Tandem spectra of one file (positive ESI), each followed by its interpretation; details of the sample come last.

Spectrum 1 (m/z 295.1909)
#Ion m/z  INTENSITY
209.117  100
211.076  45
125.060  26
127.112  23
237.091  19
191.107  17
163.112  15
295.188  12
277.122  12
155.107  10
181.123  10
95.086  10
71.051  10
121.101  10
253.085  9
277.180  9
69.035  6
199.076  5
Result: C17H27O4+; most likely C17H26O4 as [M+H]+. No structure assigned. Confidence 0.76. RT 208 s.

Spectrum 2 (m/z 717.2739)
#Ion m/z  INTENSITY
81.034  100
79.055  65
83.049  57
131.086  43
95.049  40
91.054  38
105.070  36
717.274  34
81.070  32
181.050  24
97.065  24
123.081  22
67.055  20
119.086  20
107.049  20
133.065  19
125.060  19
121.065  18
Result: Ion formula probably C34H46NaO15+. This ion alone may not settle the call. Confidence 0.73. RT 208 s.

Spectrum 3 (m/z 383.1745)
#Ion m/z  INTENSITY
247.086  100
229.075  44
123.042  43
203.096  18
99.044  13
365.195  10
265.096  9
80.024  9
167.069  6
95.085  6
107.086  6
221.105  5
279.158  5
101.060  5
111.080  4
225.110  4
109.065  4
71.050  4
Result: By mass alone: 107.086 C8H11+, 99.044 C5H7O2+, 95.085 C7H11+. RT 209 s.

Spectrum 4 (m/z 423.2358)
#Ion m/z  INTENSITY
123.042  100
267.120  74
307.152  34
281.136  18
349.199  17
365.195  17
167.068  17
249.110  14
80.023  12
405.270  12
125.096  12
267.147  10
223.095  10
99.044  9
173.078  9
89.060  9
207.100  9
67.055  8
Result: By mass alone: 125.096 C8H13O+, 99.044 C5H7O2+, 89.060 C4H9O2+, 67.055 C5H7+. Ranked ion formulas (unconfirmed): C21H36NaO7+, score 0.27. RT 211 s.

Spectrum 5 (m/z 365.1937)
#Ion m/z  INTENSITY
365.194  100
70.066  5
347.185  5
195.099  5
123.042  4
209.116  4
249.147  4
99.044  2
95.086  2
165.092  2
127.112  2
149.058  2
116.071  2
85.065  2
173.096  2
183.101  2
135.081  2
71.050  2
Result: By mass alone: 165.092 C10H13O2+, 127.112 C8H15O+, 99.044 C5H7O2+, 95.086 C7H11+, 70.066 C4H8N+. RT 213 s.

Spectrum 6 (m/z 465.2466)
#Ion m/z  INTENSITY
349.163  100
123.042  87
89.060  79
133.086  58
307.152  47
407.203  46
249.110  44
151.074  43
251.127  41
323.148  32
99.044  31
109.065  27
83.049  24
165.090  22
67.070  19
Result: C23H38NaO8+; most likely C23H38O8 as [M+Na]+. No structure assigned. Confidence 0.72. RT 214 s.

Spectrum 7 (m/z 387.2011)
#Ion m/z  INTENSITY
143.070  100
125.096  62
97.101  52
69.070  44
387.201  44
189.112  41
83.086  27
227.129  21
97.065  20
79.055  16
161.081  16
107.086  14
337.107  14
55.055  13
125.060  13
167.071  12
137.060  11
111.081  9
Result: Fragments: 143.070 C7H11O3+, 125.096 C8H13O+. C19H31O8+; most likely C19H30O8 as [M+H]+. No structure assigned. Confidence 0.79. RT 216 s.

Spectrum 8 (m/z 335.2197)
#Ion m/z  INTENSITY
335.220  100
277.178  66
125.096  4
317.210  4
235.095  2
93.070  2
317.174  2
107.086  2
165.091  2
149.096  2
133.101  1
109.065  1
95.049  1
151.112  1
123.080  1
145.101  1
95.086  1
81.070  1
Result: C18H32NaO4+; most likely C18H32O4 as [M+Na]+. No structure assigned. A better scan would help confirm this. Confidence 0.91. RT 216 s.

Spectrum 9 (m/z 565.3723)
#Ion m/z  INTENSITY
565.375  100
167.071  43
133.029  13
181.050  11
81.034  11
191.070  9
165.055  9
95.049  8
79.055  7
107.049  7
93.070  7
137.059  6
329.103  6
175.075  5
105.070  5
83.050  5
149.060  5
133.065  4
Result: By mass alone: 107.049 C7H7O+, 95.049 C6H7O+, 93.070 C7H9+, 81.034 C5H5O+, 79.055 C6H7+. Ranked ion formulas (unconfirmed): C32H53O8+, score 0.20. RT 219 s.

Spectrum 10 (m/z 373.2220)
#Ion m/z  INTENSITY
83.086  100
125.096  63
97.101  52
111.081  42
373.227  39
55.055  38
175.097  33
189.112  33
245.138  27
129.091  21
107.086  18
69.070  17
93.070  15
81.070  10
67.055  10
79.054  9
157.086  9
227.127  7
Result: Fragments: 125.096 C8H13O+, 111.081 C7H11O+, 97.101 C7H13+, 83.086 C6H11+. Ion formula probably C19H33O7+. Confidence 0.88. RT 219 s.

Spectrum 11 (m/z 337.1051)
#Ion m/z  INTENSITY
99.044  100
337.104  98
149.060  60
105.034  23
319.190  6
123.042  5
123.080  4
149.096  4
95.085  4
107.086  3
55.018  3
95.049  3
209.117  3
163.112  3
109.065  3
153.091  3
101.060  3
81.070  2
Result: Ion formula probably C18H18NaO5+. A better scan would help confirm this. Confidence 0.81. RT 220 s.

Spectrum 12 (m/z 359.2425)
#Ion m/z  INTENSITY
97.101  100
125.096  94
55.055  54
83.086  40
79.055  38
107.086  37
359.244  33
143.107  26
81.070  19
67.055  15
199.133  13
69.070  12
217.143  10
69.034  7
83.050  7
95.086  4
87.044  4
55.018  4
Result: By mass alone: 125.096 C8H13O+, 97.101 C7H13+, 83.086 C6H11+, 79.055 C6H7+, 55.055 C4H7+. Ranked ion formulas (unconfirmed): C19H35O6+, score 0.83. The first would be C19H34O6 as [M+H]+. RT 221 s.

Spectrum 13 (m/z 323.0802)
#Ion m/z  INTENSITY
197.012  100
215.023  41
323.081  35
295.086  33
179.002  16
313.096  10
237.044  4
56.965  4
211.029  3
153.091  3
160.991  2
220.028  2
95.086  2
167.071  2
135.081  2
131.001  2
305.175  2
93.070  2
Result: Reads as metal adduct ion. Confidence 0.71. RT 223 s.

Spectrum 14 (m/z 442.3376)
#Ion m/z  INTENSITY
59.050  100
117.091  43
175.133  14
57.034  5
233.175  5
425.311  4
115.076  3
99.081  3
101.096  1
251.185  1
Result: Likely PPG (7), CC(O)COC(C)COC(C)COC(C)COC(C)COC(C)COC(C)CO (C21H44O8, [M+NH4]+). Confidence 0.86. RT 223 s.
Structure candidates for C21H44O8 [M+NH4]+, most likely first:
- PPG (7), CC(O)COC(C)COC(C)COC(C)COC(C)COC(C)COC(C)CO: 0.86
- CC(O)COCC(C)OCC(C)OCC(C)OCC(C)OCC(C)OCC(C)O: 0.03
- not listed: 0.11

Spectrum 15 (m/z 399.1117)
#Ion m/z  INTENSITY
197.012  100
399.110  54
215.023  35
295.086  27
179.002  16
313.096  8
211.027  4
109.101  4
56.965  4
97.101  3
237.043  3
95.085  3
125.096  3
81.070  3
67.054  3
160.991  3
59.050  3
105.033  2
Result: Ranked ion formulas (unconfirmed): C18H23O8S+, score 0.75. The first would be C18H22O8S as [M+H]+. RT 224 s.

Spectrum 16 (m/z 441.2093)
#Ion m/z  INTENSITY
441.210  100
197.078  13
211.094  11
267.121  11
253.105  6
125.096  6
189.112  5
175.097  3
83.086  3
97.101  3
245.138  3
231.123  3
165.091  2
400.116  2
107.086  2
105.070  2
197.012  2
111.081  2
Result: Ion formula probably C20H34NaO9+. RT 224 s.

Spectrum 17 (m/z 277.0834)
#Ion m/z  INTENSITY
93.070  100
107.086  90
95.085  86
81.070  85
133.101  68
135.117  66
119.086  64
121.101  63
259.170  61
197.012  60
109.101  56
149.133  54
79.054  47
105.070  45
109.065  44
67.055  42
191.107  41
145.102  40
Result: By mass alone: 133.101 C10H13+, 107.086 C8H11+, 95.085 C7H11+, 93.070 C7H9+, 81.070 C6H9+. Ranked ion formulas (unconfirmed): C11H18O6P+, score 0.39. RT 224 s.

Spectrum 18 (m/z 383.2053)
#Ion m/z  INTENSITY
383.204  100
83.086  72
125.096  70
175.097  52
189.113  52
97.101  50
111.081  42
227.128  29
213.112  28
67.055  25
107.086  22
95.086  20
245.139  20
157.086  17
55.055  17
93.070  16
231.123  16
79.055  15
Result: Ranked ion formulas (unconfirmed): C20H31O7+, score 0.82. Assuming C20H31O7+: fragments: 175.097 C8H15O4+, 125.096 C8H13O+, 83.086 C6H11+. RT 225 s.

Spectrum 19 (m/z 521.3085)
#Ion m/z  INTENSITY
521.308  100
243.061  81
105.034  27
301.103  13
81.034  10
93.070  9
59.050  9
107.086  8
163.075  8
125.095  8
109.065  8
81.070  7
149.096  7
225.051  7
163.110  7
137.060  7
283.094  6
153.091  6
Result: By mass alone: 107.086 C8H11+, 93.070 C7H9+, 81.070 C6H9+, 81.034 C5H5O+, 59.050 C3H7O+. RT 225 s.

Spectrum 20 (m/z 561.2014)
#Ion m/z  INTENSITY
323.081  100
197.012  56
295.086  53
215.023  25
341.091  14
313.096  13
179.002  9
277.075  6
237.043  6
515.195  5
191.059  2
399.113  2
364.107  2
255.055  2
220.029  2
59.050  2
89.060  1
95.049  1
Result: Ranked ion formulas (unconfirmed): C26H33N4O8S+, score 0.11. RT 226 s.

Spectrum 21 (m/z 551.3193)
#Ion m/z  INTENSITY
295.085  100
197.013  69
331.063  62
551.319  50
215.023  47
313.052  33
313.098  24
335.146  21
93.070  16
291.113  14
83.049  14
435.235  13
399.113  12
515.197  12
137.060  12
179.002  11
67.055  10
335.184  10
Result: By mass alone: 93.070 C7H9+, 83.049 C5H7O+, 67.055 C5H7+. RT 226 s.

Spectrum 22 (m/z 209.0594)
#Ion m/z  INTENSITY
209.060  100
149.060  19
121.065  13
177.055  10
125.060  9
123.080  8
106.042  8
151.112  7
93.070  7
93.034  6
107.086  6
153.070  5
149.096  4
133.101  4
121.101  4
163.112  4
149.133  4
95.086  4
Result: By mass alone: 121.065 C8H9O+, 95.086 C7H11+, 93.034 C6H5O+. RT 227 s.

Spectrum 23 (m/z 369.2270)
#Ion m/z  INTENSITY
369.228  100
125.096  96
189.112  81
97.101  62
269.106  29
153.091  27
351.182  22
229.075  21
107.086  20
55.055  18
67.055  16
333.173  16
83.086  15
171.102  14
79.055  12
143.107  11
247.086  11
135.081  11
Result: The ion is C20H33O6+. A better scan would help confirm this. Confidence 0.94. RT 229 s.

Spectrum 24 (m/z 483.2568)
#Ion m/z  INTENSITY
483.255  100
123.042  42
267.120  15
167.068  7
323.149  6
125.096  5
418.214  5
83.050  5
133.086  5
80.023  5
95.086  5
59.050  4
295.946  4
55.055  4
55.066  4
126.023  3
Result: By mass alone: 133.086 C6H13O3+, 125.096 C8H13O+, 95.086 C7H11+, 59.050 C3H7O+, 55.055 C4H7+. Ranked ion formulas (unconfirmed): C23H40NaO9+, score 0.40. RT 230 s.

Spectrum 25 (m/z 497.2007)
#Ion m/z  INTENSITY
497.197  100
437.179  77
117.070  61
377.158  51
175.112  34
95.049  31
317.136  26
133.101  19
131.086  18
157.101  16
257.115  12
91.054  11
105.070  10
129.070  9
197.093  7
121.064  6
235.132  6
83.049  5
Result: Precursor loses C2H4O2 to 437.179, C6H12O6 to 317.136. C22H34NaO11+; most likely C22H34O11 as [M+Na]+. No structure assigned. Confidence 0.81. RT 231 s.

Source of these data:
Organism: Homo sapiens
Acquired on: Q Exactive
Study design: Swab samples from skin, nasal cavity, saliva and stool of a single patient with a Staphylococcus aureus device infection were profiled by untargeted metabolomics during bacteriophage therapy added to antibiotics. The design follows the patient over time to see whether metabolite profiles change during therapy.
Treatment: bacteriophage therapy with antibiotics
Material: saliva swab
Extract: methanol-water (4:1)
Time: day 8
Clinical group: Staphylococcus aureus device infection
Method: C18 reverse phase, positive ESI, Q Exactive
Title: Bacteriophage
MassIVE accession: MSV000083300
